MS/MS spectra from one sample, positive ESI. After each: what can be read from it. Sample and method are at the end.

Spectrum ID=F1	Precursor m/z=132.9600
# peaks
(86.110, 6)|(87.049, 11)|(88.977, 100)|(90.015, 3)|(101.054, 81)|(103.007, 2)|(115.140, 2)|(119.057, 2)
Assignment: Likely inorganic or metal-containing ion. A better scan would help confirm this. Observed at 14.2 min.

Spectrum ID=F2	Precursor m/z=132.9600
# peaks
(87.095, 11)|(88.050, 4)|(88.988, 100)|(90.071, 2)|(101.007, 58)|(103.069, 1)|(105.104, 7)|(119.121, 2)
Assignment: Likely inorganic or metal-containing ion. A better scan would help confirm this. Observed at 14.8 min.

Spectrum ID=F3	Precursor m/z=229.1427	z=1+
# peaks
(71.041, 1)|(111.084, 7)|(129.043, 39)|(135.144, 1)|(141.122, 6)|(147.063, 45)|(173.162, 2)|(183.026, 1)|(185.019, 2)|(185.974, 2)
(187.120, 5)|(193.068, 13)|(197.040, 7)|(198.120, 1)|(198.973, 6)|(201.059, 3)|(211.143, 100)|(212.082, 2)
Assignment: Best ion formula, uncertain: C12H21O4+. A better scan would help confirm this. Some main peaks are unassigned, so the spectrum may be mixed. Observed at 14.4 min.

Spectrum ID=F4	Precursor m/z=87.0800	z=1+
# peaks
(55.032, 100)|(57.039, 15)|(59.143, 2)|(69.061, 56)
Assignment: Ion formula C5H11O+; adduct and structure open. A better scan would help confirm this. Some main peaks are unassigned, so the spectrum may be mixed. Observed at 14.1 min.

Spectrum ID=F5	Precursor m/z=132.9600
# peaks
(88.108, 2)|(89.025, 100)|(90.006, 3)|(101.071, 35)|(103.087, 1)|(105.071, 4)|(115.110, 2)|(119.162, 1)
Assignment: Likely inorganic or metal-containing ion. A better scan would help confirm this. Observed at 16.2 min.

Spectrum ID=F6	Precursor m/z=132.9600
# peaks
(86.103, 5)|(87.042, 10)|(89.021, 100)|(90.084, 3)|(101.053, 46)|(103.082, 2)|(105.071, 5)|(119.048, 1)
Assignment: Likely inorganic or metal-containing ion. A better scan would help confirm this. Observed at 15.4 min.

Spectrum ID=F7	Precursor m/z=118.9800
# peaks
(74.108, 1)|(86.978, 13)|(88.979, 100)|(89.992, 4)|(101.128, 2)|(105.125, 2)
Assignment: Likely inorganic or metal-containing ion. A better scan would help confirm this. Observed at 14.2 min.

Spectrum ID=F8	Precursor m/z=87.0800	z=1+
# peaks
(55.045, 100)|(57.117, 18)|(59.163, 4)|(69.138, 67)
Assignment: Ion formula C5H11O+; adduct and structure open. A better scan would help confirm this. Some main peaks are unassigned, so the spectrum may be mixed. Observed at 14.1 min.

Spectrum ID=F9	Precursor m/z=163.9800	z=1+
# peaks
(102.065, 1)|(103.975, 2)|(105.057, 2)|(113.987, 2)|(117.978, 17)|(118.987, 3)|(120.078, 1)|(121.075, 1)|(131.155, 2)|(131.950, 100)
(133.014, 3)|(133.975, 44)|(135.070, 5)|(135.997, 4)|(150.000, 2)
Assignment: Likely inorganic or metal-containing ion. A better scan would help confirm this. Observed at 16.5 min.

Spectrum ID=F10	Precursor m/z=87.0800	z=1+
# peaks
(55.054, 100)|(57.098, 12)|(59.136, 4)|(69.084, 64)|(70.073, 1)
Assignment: C5H11O+; most likely C5H10O as [M+H]+. No structure assigned. Observed at 14.2 min.
Ranked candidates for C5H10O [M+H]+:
Isovaleraldehyde, CC(C)CC=O: 0.32
2-methylbutanal, CCC(C)C=O: 0.05
3-Pentanone, CCC(=O)CC: 0.04
not listed: 0.59
Annotated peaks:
55.054: C4H7+ (loss of CH4O)

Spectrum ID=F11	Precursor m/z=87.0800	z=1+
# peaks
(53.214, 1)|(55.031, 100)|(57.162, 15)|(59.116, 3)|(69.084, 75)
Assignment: Ion formula C5H11O+; adduct and structure open. A better scan would help confirm this. Some main peaks are unassigned, so the spectrum may be mixed. Observed at 14.3 min.

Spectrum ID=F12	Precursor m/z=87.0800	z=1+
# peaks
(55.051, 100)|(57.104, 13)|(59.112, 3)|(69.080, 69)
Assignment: Ion formula C5H11O+; adduct and structure open. A better scan would help confirm this. Some main peaks are unassigned, so the spectrum may be mixed. Observed at 14.2 min.

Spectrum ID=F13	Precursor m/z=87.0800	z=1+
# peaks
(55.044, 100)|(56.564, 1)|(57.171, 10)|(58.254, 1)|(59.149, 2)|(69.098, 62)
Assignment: Ion formula C5H11O+; adduct and structure open. A better scan would help confirm this. Some main peaks are unassigned, so the spectrum may be mixed. Observed at 14.1 min.

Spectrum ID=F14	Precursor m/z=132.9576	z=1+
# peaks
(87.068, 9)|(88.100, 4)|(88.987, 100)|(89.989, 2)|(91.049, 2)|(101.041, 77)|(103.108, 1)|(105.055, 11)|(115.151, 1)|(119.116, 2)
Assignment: Likely inorganic or metal-containing ion. A better scan would help confirm this. Observed at 14.3 min.

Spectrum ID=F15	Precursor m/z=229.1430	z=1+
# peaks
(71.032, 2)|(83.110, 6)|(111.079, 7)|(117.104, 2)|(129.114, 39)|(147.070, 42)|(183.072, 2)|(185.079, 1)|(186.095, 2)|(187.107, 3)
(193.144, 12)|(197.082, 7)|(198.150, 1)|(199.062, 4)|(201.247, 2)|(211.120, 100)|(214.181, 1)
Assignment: Best ion formula, uncertain: C12H21O4+. A better scan would help confirm this. Some main peaks are unassigned, so the spectrum may be mixed. Observed at 15.3 min.

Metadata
Species: Homo sapiens
Instrument: LTQ Orbitrap Velos (Thermo Scientific)
Material: maternal plasma
Data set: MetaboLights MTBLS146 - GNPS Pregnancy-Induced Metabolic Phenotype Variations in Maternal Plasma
Keywords: Homo sapiens
